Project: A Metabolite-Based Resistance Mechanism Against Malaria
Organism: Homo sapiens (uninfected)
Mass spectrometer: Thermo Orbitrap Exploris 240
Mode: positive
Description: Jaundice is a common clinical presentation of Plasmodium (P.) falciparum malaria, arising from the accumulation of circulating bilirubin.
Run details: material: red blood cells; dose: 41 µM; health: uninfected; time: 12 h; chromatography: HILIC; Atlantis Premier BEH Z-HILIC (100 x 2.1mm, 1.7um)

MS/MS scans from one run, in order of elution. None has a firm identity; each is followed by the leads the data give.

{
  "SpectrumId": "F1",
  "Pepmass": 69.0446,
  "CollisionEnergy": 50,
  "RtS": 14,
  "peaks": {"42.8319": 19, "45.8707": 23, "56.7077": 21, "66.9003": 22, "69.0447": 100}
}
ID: Ion formula C3H5N2+; adduct and structure open. May be an in-source fragment.

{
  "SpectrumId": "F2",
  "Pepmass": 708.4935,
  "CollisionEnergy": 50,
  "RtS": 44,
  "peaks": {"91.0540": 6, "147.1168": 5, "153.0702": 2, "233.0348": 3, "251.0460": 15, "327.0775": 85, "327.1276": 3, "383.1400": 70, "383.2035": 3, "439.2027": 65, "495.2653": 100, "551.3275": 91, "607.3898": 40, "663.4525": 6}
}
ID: Fragments with one fitting formula: 147.1168 C11H15+, 91.0540 C7H7+. The spectrum may be mixed.

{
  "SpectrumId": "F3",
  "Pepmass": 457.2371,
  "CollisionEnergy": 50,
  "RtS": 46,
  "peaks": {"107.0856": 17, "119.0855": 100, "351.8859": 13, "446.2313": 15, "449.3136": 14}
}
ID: Fragments with one fitting formula: 119.0855 C9H11+, 107.0856 C8H11+. Candidate ion formulas, none certain: C30H33O4+ (56% of fragment height).

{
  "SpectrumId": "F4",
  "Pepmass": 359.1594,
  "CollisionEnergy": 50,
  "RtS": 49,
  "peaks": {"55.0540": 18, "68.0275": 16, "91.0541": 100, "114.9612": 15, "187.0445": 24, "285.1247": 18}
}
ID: Tentative composition C19H23N2O5+. Confidence 0.51.
Peaks:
- 91.0541 C7H7+
- 55.0540 C4H7+

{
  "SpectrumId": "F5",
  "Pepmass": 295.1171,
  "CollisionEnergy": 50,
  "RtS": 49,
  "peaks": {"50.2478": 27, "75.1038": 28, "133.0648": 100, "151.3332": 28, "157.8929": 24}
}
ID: Likely formula C15H18O6 ([M+H]+, ion C15H19O6+). Much of the strong signal is not assigned to this ion.

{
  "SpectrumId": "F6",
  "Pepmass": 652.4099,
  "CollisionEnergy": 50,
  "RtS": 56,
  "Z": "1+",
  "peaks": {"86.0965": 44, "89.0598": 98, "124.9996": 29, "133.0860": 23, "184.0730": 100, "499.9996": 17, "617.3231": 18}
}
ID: Fragments with one fitting formula: 133.0860 C6H13O3+, 89.0598 C4H9O2+, 86.0965 C5H12N+. Often a marker: 133.0860 (polyethylene glycol unit), 89.0598 (polyethylene glycol unit); isomers are possible.

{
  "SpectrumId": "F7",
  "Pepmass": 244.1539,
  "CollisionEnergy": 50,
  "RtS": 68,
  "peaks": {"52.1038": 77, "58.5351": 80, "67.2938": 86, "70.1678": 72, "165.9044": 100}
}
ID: Tentative composition C12H22NO4+. A better scan would help confirm this. Much of the strong signal is not assigned to this ion. The spectrum may be mixed.

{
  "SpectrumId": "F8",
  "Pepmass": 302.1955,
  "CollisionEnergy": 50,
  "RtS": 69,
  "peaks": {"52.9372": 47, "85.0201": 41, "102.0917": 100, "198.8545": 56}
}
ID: Tentative composition C15H28NO5+. Much of the strong signal is not assigned to this ion.

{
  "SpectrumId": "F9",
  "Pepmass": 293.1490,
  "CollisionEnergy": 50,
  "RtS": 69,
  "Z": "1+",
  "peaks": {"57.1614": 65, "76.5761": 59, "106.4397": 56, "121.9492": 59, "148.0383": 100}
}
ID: Tentative composition C15H21N2O4+. A better scan would help confirm this. Much of the strong signal is not assigned to this ion.

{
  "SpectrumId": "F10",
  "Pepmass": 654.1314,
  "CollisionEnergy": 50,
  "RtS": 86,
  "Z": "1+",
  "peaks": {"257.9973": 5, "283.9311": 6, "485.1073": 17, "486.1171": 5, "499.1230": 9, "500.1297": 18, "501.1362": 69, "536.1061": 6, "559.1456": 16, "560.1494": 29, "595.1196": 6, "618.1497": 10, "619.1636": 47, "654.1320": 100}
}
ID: Candidate ion formulas, none certain: C27H29ClN3O14+ (94% of fragment height).

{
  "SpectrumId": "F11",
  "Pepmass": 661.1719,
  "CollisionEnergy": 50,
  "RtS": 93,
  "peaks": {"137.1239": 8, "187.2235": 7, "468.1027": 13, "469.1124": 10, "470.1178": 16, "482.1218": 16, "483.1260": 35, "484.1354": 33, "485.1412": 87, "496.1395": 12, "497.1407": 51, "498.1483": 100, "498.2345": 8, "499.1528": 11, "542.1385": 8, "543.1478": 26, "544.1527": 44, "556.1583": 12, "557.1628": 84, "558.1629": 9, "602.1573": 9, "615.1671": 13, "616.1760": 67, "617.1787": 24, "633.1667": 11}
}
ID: Neutral losses: C6H8O6 to 485.1412. The spectrum may be mixed.

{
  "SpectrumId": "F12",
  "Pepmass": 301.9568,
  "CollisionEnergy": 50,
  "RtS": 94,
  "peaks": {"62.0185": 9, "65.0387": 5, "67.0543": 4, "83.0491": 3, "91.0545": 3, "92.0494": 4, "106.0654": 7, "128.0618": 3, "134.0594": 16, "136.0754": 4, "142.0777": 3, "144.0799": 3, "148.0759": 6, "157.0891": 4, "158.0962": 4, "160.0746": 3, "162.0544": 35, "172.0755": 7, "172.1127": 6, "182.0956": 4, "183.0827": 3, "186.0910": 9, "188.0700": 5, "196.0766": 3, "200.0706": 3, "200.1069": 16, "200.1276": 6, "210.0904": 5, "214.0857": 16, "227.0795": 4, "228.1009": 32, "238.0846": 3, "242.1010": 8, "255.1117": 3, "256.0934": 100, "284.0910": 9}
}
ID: Fragments with one fitting formula: 65.0387 C5H5+. The spectrum may be mixed.

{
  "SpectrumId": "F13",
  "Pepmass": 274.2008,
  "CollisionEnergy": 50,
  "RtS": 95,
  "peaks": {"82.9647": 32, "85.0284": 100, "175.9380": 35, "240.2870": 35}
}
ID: Ion formula C14H28NO4+; adduct and structure open. Much of the strong signal is not assigned to this ion.

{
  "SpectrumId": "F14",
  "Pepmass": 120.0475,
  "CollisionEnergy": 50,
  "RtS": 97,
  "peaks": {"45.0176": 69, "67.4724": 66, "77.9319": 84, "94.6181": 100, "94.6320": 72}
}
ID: Tentative composition C4H10NOS+. Another ion of the same compound would help confirm this. Much of the strong signal is not assigned to this ion.

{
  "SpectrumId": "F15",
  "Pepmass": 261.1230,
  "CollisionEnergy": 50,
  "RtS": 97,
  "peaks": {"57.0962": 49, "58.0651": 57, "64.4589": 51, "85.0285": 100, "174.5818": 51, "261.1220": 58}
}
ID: Tentative composition C14H17N2O3+. A better scan would help confirm this. Confidence 0.87.
Peaks:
- 261.1220 C14H17N2O3+ precursor
- 85.0285 C4H5O2+
- 58.0651 C3H8N+
